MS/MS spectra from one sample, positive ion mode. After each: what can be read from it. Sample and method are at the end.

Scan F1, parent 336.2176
85.0286 1.000 C4H5O2+
147.1165 0.539 C11H15+
336.2155 0.430 precursor
105.0700 0.251 C8H9+
175.1124 0.231 C12H15O+
144.1007 0.222
164.0719 0.203 C9H10NO2+
119.0859 0.193 C9H11+
277.1444 0.191 C16H21O4+ (loss of C3H9N)
157.0489 0.181 C7H9O4+
138.0910 0.177 C8H12NO+
133.0649 0.134 C9H9O+
133.1009 0.112 C10H13+
91.0525 0.078
What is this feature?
Tentatively the lipid CAR 12:4 (C19H29NO4, [M+H]+). (p = 0.61). Elutes at 4.3 min.

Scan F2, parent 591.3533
397.3108 1.000 C27H41O2+
398.3129 0.407
141.0185 0.276 C6H5O4+
159.0289 0.154 C6H7O5+
415.3184 0.139
399.3240 0.119
261.2220 0.101 C18H29O+
379.3045 0.095
269.1919 0.085
380.3095 0.080
416.3287 0.066
163.1480 0.062 C12H19+
175.1457 0.062
131.0337 0.060 C5H7O4+
Best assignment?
Tentative composition C33H51O9+. Class: Steroids and steroid derivatives. (p = 0.72). Elutes at 5.6 min.

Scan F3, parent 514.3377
285.2581 1.000 C21H33+
286.2613 0.246
175.1485 0.170 C13H19+
141.0184 0.163 C6H5O4+
189.1637 0.153 C14H21+
149.1328 0.147 C11H17+
203.1796 0.127 C15H23+
135.1171 0.108 C10H15+
163.1483 0.086 C12H19+
337.2356 0.080
161.1328 0.057 C12H17+
159.0289 0.055 C6H7O5+
109.1015 0.052 C8H13+
303.2679 0.048 C21H35O+
Best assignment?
[M+NH4]+ of C27H44O8; a weak lead is Pregnanediol glucuronide, CC(O)C1CCC2C3CCC4CC(OC5OC(C(=O)O)C(O)C(O)C5O)CCC4(C)C3CCC12C or something close to it. Class: Steroids and steroid derivatives. (p = 0.57). Elutes at 5.1 min.
Structure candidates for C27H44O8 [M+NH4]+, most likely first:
  Pregnanediol glucuronide, CC(O)C1CCC2C3CCC4CC(OC5OC(C(=O)O)C(O)C(O)C5O)CCC4(C)C3CCC12C: 57%
  CC(O)C1CCC2C3CCC4CC(OC5C(O)OC(C(=O)O)C(O)C5O)CCC4(C)C3CCC12C: 4%
  CC1CC2CC(OC3OC(C(=O)O)C(O)C(O)C3O)CCC2(C)C2CCC3(C)C(CCC3(C)O)C12: 3%
  CC(OC1OC(C(=O)O)C(O)C(O)C1O)C1CCC2C3CCC4CC(O)CCC4(C)C3CCC12C (in silico): 3%
  not listed: 33%

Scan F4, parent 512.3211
283.2426 1.000 C21H31+
301.2526 0.931 C21H33O+
284.2473 0.264
302.2561 0.261
341.2450 0.134
141.0182 0.115 C6H5O4+
257.2253 0.110
175.1475 0.061 C13H19+
147.1172 0.061 C11H15+
135.1159 0.055
151.1130 0.053 C10H15O+
149.1309 0.051
161.1327 0.051 C12H17+
191.1434 0.046 C13H19O+
Best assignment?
Ion C27H46NO8+, likely [M+NH4]+ of C27H42O8; structure open. This scan alone may not settle the call. (p = 0.82). Elutes at 5.6 min.
Structure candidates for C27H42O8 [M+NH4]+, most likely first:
  CC(=O)C1CCC2C3CCC4CC(OC5OC(C(=O)O)C(O)C(O)C5O)CCC4(C)C3CCC12C (in silico): 14%
  not listed: 86%

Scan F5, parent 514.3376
285.2580 1.000 C21H33+
141.0185 0.260 C6H5O4+
286.2611 0.245
149.1325 0.204 C11H17+
175.1486 0.193 C13H19+
203.1799 0.156 C15H23+
189.1639 0.156 C14H21+
135.1173 0.127 C10H15+
163.1483 0.106 C12H19+
159.0294 0.079 C6H7O5+
161.1327 0.075 C12H17+
121.1008 0.071 C9H13+
147.1171 0.062 C11H15+
303.2678 0.058 C21H35O+
Best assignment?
[M+NH4]+ of C27H44O8; a weak lead is Pregnanediol glucuronide, CC(O)C1CCC2C3CCC4CC(OC5OC(C(=O)O)C(O)C(O)C5O)CCC4(C)C3CCC12C or something close to it. (p = 0.57). Elutes at 5.1 min.
Structure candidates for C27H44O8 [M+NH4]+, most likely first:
  Pregnanediol glucuronide, CC(O)C1CCC2C3CCC4CC(OC5OC(C(=O)O)C(O)C(O)C5O)CCC4(C)C3CCC12C: 57%
  CC(O)C1CCC2C3CCC4CC(OC5C(O)OC(C(=O)O)C(O)C5O)CCC4(C)C3CCC12C: 4%
  CC1CC2CC(OC3OC(C(=O)O)C(O)C(O)C3O)CCC2(C)C2CCC3(C)C(CCC3(C)O)C12: 3%
  CC(OC1OC(C(=O)O)C(O)C(O)C1O)C1CCC2C3CCC4CC(O)CCC4(C)C3CCC12C (in silico): 3%
  not listed: 33%

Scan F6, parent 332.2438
85.0284 1.000 C4H5O2+
332.2430 0.409 precursor
149.0597 0.184 C9H9O2+
105.0321 0.131
255.1597 0.129 C14H23O4+ (loss of C3H11NO)
135.1153 0.108
153.1281 0.092 C10H17O+
145.0513 0.083
86.0339 0.072
330.2338 0.067
111.1169 0.066 C8H15+
144.1002 0.065
273.1721 0.064
95.0850 0.063 C7H11+
Which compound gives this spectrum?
Composition C17H34NO5+; not identified further. Class: Fatty Acyls. This scan alone may not settle the call. (p = 0.97). Elutes at 4.2 min.

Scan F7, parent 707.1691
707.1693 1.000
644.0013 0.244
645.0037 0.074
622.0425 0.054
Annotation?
Likely siloxane background ion. This scan alone may not settle the call. (p = 0.93). Elutes at 9.7 min.

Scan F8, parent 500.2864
271.2058 1.000 C19H27O+
253.1957 0.705 C19H25+
141.0190 0.485 C6H5O4+
289.2171 0.269 C19H29O2+
269.1894 0.214
272.2089 0.191
254.2000 0.172
213.1635 0.169 C16H21+
189.1282 0.139 C13H17O+
151.0759 0.138 C9H11O2+
135.1163 0.117 C10H15+
171.1185 0.113
161.1334 0.110 C12H17+
159.1159 0.103
Which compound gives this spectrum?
[M+NH4]+ of C25H38O9; a weak lead is 11-beta-hydroxyandrosterone-3-glucuronide, CC12CC(O)C3C(CCC4CC(OC5OC(C(=O)O)C(O)C(O)C5O)CCC43C)C1CCC2=O or something close to it. Class: Steroids and steroid derivatives. (p = 0.51). Elutes at 4.2 min.
Structure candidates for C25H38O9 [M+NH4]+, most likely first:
  11-beta-hydroxyandrosterone-3-glucuronide, CC12CC(O)C3C(CCC4CC(OC5OC(C(=O)O)C(O)C(O)C5O)CCC43C)C1CCC2=O: 41%
  CC12CCC3C(CCC4CC(OC5OC(C(=O)O)C(O)C(O)C5O)CC(O)C43C)C1CCC2=O: 7%
  not listed: 52%

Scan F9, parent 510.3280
281.2475 1.000 C18H33O2+
299.2588 0.532 C18H35O3+
263.2375 0.438 C18H31O+
141.0183 0.419 C6H5O4+
245.2262 0.400 C18H29+
155.1432 0.351 C10H19O+
339.2499 0.312
253.2547 0.296
141.1275 0.276 C9H17O+
109.1008 0.271 C8H13+
97.1011 0.245 C7H13+
95.0857 0.197 C7H11+
282.2510 0.185
175.1485 0.172 C13H19+
Which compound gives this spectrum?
Ion C24H48NO10+, likely [M+NH4]+ of C24H44O10; structure open. (p = 0.89). Elutes at 5.4 min.

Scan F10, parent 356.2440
356.2429 1.000 precursor
135.1173 0.776 C10H15+
151.1124 0.735 C10H15O+
107.0853 0.394 C8H11+
93.0700 0.348 C7H9+
144.1022 0.346 C7H14NO2+
109.1012 0.291 C8H13+
85.0280 0.287 C4H5O2+
95.0860 0.234 C7H11+
354.2293 0.195
95.0496 0.191 C6H7O+
151.1486 0.180 C11H19+
123.1178 0.172 C9H15+
153.1279 0.166 C10H17O+
What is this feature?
Ion C19H34NO5+, likely [M+H]+ of C19H33NO5; structure open. (p = 0.75). Elutes at 4.4 min.

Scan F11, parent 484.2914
255.2114 1.000 C19H27+
273.2220 0.378 C19H29O+
256.2148 0.202
141.0183 0.186 C6H5O4+
215.1793 0.139 C16H23+
199.1480 0.082 C15H19+
147.1169 0.082 C11H15+
173.1331 0.078 C13H17+
145.1016 0.077 C11H13+
274.2254 0.075
159.1172 0.069 C12H15+
135.1169 0.052 C10H15+
161.1330 0.041 C12H17+
Best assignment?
Likely Androsterone glucuronide, CC12CCC3C(CCC4CC(OC5OC(C(=O)O)C(O)C(O)C5O)CCC43C)C1CCC2=O or a close isomer (C25H38O8, [M+NH4]+). Class: Steroids and steroid derivatives. (p = 0.75). Elutes at 4.8 min.
Structure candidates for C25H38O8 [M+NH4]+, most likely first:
  Androsterone glucuronide, CC12CCC3C(CCC4CC(OC5OC(C(=O)O)C(O)C(O)C5O)CCC43C)C1CCC2=O: 75%
  5alpha-dihydrotestosterone 17-O-(beta-glucuronate), CC12CCC(=O)CC1CCC1C2CCC2(C)C(OC3OC(C(=O)O)C(O)C(O)C3O)CCC12: 5%
  not listed: 20%

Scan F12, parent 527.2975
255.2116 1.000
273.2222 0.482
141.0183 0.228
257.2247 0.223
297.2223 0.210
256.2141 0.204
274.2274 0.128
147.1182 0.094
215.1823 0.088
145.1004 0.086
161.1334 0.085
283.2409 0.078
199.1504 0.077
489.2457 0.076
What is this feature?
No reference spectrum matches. No confident formula. Low-mass fragments fit 141.0183 C6H5O4+. Elutes at 4.9 min.

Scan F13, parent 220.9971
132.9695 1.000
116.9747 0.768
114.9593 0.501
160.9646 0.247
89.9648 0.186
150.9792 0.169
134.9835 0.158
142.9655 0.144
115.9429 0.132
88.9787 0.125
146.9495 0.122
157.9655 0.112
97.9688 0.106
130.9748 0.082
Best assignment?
Likely inorganic or metal-containing ion. (p = 0.80). Elutes at 12.3 min.

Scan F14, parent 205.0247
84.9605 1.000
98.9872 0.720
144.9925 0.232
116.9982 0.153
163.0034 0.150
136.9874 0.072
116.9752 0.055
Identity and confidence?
Likely inorganic or metal-containing ion. (p = 0.80). Elutes at 12.2 min.

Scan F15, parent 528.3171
297.2211 1.000
299.2375 0.646 C21H31O+
301.2526 0.494 C21H33O+
141.0184 0.489 C6H5O4+
281.2275 0.435 C21H29+
283.2418 0.378 C21H31+
315.2317 0.321 C21H31O2+
353.2314 0.259
298.2252 0.257
279.2097 0.252
159.1167 0.225 C12H15+
300.2402 0.162
253.1955 0.161 C19H25+
282.2294 0.155
Identity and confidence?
Ion C27H46NO9+, likely [M+NH4]+ of C27H42O9; structure open. Class: Steroids and steroid derivatives. (p = 0.74). Elutes at 4.4 min.

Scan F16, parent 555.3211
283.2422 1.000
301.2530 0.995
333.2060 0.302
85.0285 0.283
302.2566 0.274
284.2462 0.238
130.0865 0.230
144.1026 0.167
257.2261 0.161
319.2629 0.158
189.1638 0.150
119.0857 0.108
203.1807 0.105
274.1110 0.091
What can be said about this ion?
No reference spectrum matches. No confident formula. Low-mass fragments fit 144.1026 C7H14NO2+, 130.0865 C6H12NO2+, 119.0857 C9H11+, 85.0285 C4H5O2+. Elutes at 5.2 min.

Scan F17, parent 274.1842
95.0858 1.000 C7H11+
169.1045 0.849 C10H17S+
81.0701 0.770 C6H9+
161.1329 0.449 C12H17+
119.0851 0.380 C9H11+
137.1326 0.354 C10H17+
135.1167 0.342 C10H15+
133.1007 0.254 C10H13+
91.0542 0.233 C7H7+
85.0113 0.209 C4H5S+
105.0695 0.198 C8H9+
93.0697 0.194 C7H9+
79.0544 0.179 C6H7+
69.0705 0.157 C5H9+
Which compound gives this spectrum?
Tentative composition C14H28NO2S+. (p = 0.76). Elutes at 4.7 min.

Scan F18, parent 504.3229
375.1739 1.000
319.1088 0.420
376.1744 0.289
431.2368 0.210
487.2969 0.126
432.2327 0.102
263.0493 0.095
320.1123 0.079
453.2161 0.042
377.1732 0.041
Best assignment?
Tentative composition C29H47NO4P+. Elutes at 7.8 min.

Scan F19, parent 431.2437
255.2113 1.000 C19H27+
145.1014 0.556 C11H13+
161.1325 0.466 C12H17+
256.2143 0.230
159.1169 0.221 C12H15+
147.1168 0.214 C11H15+
133.1011 0.154 C10H13+
173.1333 0.101 C13H17+
199.1488 0.097 C15H19+
431.2429 0.095 precursor
105.0713 0.088
146.1039 0.074
107.0860 0.073 C8H11+
135.1165 0.072 C10H15+
Annotation?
Likely Androsterone glucuronide, CC12CCC3C(CCC4CC(OC5OC(C(=O)O)C(O)C(O)C5O)CCC43C)C1CCC2=O or a close isomer (C25H38O8, [M+H-2H2O]+). Class: Steroids and steroid derivatives. (p = 0.82). Elutes at 4.9 min.
Structure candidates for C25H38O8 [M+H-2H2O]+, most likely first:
  Androsterone glucuronide, CC12CCC3C(CCC4CC(OC5OC(C(=O)O)C(O)C(O)C5O)CCC43C)C1CCC2=O: 82%
  5alpha-dihydrotestosterone 17-O-(beta-glucuronate), CC12CCC(=O)CC1CCC1C2CCC2(C)C(OC3OC(C(=O)O)C(O)C(O)C3O)CCC12: 6%
  not listed: 12%

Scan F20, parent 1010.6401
285.2582 1.000 C21H33+
286.2618 0.219
303.2686 0.181 C21H35O+
514.3372 0.123 C27H48NO8+
519.2932 0.114 C39H37N+•
177.0397 0.060 C6H9O6+
461.2903 0.048 C27H41O6+
301.2533 0.043 C21H33O+
Which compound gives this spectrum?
Ion C54H92NO16+, likely [2M+NH4]+ of C27H44O8; structure open. Another ion of the same compound would help confirm this. (p = 0.80). Elutes at 5.1 min.

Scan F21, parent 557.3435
285.2579 1.000 C21H33+
286.2615 0.298
141.0184 0.146 C6H5O4+
175.1482 0.120 C13H19+
149.1325 0.115 C11H17+
189.1633 0.114 C14H21+
203.1795 0.109 C15H23+
135.1169 0.100 C10H15+
161.1326 0.063 C12H17+
165.1641 0.062 C12H21+
163.1483 0.056 C12H19+
159.0293 0.053 C6H7O5+
303.2672 0.048
215.1800 0.043 C16H23+
Identity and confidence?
Ion C28H49N2O9+, likely [M+NH4]+ of C28H45NO9; structure open. Class: Steroids and steroid derivatives. (p = 0.76). Elutes at 5.1 min.
Structure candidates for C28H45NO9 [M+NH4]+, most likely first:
  CC(OC1OC(C(=O)O)C(O)C(O)C1O)C1CCC2C3CCC4CC(OC(N)=O)CCC4(C)C3CCC12C (in silico): 7%
  CC(OC(N)=O)C1CCC2C3CCC4CC(OC5OC(C(=O)O)C(O)C(O)C5O)CCC4(C)C3CCC12C (in silico): 3%
  not listed: 90%

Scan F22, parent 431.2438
255.2114 1.000 C19H27+
145.1011 0.417 C11H13+
161.1328 0.346 C12H17+
147.1173 0.225 C11H15+
256.2149 0.212
159.1167 0.189 C12H15+
173.1335 0.111 C13H17+
133.1008 0.109 C10H13+
431.2413 0.088 precursor
146.1056 0.063
135.1171 0.059 C10H15+
105.0703 0.057 C8H9+
273.2203 0.057
121.1006 0.056 C9H13+
Identity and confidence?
Likely Androsterone glucuronide, CC12CCC3C(CCC4CC(OC5OC(C(=O)O)C(O)C(O)C5O)CCC43C)C1CCC2=O or a close isomer (C25H38O8, [M+H-2H2O]+). Class: Steroids and steroid derivatives. (p = 0.82). Elutes at 4.9 min.
Structure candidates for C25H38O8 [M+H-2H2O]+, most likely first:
  Androsterone glucuronide, CC12CCC3C(CCC4CC(OC5OC(C(=O)O)C(O)C(O)C5O)CCC43C)C1CCC2=O: 82%
  5alpha-dihydrotestosterone 17-O-(beta-glucuronate), CC12CCC(=O)CC1CCC1C2CCC2(C)C(OC3OC(C(=O)O)C(O)C(O)C3O)CCC12: 6%
  not listed: 12%

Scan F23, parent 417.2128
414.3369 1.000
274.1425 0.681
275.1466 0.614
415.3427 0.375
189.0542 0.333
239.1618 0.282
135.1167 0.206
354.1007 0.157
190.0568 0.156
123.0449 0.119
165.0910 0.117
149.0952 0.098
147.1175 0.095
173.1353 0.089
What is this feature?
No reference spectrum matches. No confident formula. Low-mass fragments fit 147.1175 C11H15+, 135.1167 C10H15+. Elutes at 4.2 min.

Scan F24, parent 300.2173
85.0290 1.000 C4H5O2+
130.0511 0.324 C5H8NO3+
99.0438 0.295 C5H7O2+
139.1115 0.250 C9H15O+
241.1417 0.166
131.0508 0.149
243.1584 0.140
207.1026 0.114
300.2165 0.103 precursor
109.1022 0.098 C8H13+
159.1157 0.095
147.0810 0.093 C10H11O+
144.1008 0.089
131.0858 0.088 C10H11+
What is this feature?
Tentatively the lipid CAR 9:1 (C16H29NO4, [M+H]+). (p = 0.56). Elutes at 4.3 min.

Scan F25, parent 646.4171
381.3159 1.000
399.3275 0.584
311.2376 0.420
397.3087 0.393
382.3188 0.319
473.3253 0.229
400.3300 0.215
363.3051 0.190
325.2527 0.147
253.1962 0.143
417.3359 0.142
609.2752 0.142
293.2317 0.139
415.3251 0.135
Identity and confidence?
Tentative composition C33H60NO11+. Elutes at 5.0 min.

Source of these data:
Species: Homo sapiens
Instrument: maXis
Clinical group: pregnant
Method: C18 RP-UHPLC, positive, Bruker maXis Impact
Treatment: before probiotic supplement
Material: urine
Dataset: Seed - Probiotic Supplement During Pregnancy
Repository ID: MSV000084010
